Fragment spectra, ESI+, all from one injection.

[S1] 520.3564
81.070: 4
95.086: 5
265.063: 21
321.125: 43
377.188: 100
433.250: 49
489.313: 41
Candidate ion formulas, none certain: C30H51NO4P+ (95% of fragment height). Neutral losses: CH5N to 489.313. Small ions: 95.086 C7H11+. RT = 720 s

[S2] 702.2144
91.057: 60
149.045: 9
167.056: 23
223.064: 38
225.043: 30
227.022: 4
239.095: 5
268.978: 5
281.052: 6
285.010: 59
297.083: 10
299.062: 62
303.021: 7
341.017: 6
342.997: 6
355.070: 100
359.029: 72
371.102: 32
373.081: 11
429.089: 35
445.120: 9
Reads as siloxane background ion. RT = 721 s

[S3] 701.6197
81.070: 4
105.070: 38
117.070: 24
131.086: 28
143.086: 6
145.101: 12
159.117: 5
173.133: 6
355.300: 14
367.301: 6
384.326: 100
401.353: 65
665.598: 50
Tentatively CCCCCCC(O)CCCCCCCCCCC(=O)NCc1cccc(CNC(=O)CCCCCCCCCCC(O)CCCCCC)c1 or a related isomer (C44H80N2O4, [M+H]+). Likely class: Fatty Acyls. RT = 729 s.
Possible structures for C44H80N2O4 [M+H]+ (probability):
  CCCCCCC(O)CCCCCCCCCCC(=O)NCc1cccc(CNC(=O)CCCCCCCCCCC(O)CCCCCC)c1, p=0.53
  none of these, p=0.47
Peak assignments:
  81.070: C6H9+
  105.070: C8H9+
  117.070: C9H9+
  131.086: C10H11+
  143.086: C11H11+
  145.101: C11H13+
  159.117: C12H15+
  173.133: C13H17+
  355.300: C25H39O+
  367.301: C26H39O+
  384.326: C26H42NO+
  401.353: C26H45N2O+
  665.598: C44H77N2O2+ loss of 2 H2O

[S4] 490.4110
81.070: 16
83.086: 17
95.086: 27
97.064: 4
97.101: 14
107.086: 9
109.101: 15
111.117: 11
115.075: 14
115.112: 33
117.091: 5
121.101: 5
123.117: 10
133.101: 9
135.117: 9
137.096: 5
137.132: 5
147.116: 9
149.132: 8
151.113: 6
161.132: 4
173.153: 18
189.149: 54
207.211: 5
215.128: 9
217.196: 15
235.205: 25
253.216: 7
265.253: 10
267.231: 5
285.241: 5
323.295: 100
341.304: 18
C27H56NO6+; most likely C27H52O6 as [M+NH4]+. No structure assigned. This scan alone may not settle the call. RT = 732 s.
Peak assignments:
  81.070: C6H9+
  83.086: C6H11+
  95.086: C7H11+
  97.064: C6H9O+
  97.101: C7H13+
  107.086: C8H11+
  109.101: C8H13+
  111.117: C8H15+
  115.075: C6H11O2+
  115.112: C7H15O+
  117.091: C6H13O2+
  121.101: C9H13+
  123.117: C9H15+
  133.101: C10H13+
  135.117: C10H15+
  137.096: C9H13O+
  137.132: C10H17+
  147.116: C11H15+
  149.132: C11H17+
  151.113: C10H15O+
  161.132: C12H17+
  173.153: C10H21O2+
  189.149: C10H21O3+
  207.211: C15H27+
  215.128: C11H19O4+
  217.196: C16H25+
  235.205: C16H27O+
  253.216: C16H29O2+
  265.253: C18H33O+
  267.231: C17H31O2+
  341.304: C21H41O3+

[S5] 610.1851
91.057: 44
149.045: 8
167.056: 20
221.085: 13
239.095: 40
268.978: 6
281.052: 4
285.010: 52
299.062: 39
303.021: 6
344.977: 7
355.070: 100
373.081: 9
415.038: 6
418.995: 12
Reads as siloxane background ion. RT = 733 s

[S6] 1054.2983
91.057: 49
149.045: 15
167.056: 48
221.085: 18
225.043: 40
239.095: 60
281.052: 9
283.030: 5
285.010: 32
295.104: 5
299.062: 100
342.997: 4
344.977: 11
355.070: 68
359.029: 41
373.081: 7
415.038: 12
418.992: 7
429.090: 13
Reads as siloxane background ion. RT = 736 s

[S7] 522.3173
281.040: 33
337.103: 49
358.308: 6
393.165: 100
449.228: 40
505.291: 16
Best ion formula, uncertain: C29H49NO3PS+. Another ion of the same compound would help confirm this. RT = 739 s.
Peak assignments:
  337.103: C17H22O3PS+
  393.165: C21H30O3PS+
  449.228: C25H38O3PS+ loss of C4H11N
  505.291: C29H46O3PS+ loss of NH3

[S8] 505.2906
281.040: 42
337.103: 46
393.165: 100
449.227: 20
Best ion formula, uncertain: C29H46O3PS+. RT = 739 s.
Possible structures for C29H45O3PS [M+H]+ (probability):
  CSP(=O)(Oc1ccc(C(C)(C)C)cc1C(C)(C)C)Oc1ccc(C(C)(C)C)cc1C(C)(C)C (in silico), p=0.16
  none of these, p=0.84
Peak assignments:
  281.040: C13H14O3PS+
  337.103: C17H22O3PS+
  393.165: C21H30O3PS+
  449.227: C25H38O3PS+ loss of C4H8

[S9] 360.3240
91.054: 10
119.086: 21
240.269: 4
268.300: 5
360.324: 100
Likely the lipid FA 22:1 amide (C22H43NO, [M+Na]+). Another ion of the same compound would help confirm this. RT = 751 s.
Peak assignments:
  91.054: C7H7+
  119.086: C9H11+
  240.269: C16H34N+
  268.300: C18H38N+ loss of C4H5NaO
  360.324: precursor

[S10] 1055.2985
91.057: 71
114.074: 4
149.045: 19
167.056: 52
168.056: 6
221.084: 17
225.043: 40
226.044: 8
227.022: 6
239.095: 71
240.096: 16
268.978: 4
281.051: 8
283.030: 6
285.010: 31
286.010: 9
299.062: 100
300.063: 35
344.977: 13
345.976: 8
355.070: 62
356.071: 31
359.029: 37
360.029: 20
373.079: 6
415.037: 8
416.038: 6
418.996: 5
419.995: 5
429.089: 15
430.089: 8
Reads as siloxane background ion. RT = 755 s

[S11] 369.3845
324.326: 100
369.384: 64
[M+H]+ of C23H48N2O; probably Stearamidopropyl dimethylamine, CCCCCCCCCCCCCCCCCC(=O)NCCCN(C)C or a near isomer. Likely class: Fatty Acyls. RT = 756 s.
Possible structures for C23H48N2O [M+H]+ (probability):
  Stearamidopropyl dimethylamine, CCCCCCCCCCCCCCCCCC(=O)NCCCN(C)C, p=0.81
  none of these, p=0.19
Peak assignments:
  324.326: C21H42NO+ loss of C2H7N
  369.384: precursor

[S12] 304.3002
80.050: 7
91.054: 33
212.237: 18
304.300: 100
The ion is C21H38N+. Likely class: Benzene and substituted derivatives. This scan alone may not settle the call. RT = 778 s.
Peak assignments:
  80.050: C5H6N+
  91.054: C7H7+
  212.237: C14H30N+ loss of C7H8
  304.300: precursor

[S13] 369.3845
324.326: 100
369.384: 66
[M+H]+ of C23H48N2O; probably Stearamidopropyl dimethylamine, CCCCCCCCCCCCCCCCCC(=O)NCCCN(C)C or a near isomer. Likely class: Fatty Acyls. RT = 778 s.
Possible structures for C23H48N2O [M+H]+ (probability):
  Stearamidopropyl dimethylamine, CCCCCCCCCCCCCCCCCC(=O)NCCCN(C)C, p=0.81
  none of these, p=0.19
Peak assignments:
  324.326: C21H42NO+ loss of C2H7N
  369.384: precursor

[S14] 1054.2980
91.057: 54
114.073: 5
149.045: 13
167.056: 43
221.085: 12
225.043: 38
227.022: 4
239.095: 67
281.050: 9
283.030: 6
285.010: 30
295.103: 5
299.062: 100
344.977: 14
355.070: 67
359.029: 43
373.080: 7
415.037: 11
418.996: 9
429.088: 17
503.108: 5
Reads as siloxane background ion. RT = 781 s

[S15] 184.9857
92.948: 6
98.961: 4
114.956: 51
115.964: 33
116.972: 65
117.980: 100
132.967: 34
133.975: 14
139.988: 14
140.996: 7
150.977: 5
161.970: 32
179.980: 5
Reads as inorganic or metal-containing ion. RT = 785 s

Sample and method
Source given for the study: environmental samples
Mass spectrometer: Q Exactive
Preparation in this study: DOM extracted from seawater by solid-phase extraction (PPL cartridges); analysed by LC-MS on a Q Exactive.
This injection: setting: coral reef; material: coral reef seawater dissolved organic matter; extract: solid-phase extraction (PPL); method: Q Exactive LC-MS
Dataset: DOM - Curacao Coral Reef
Tags: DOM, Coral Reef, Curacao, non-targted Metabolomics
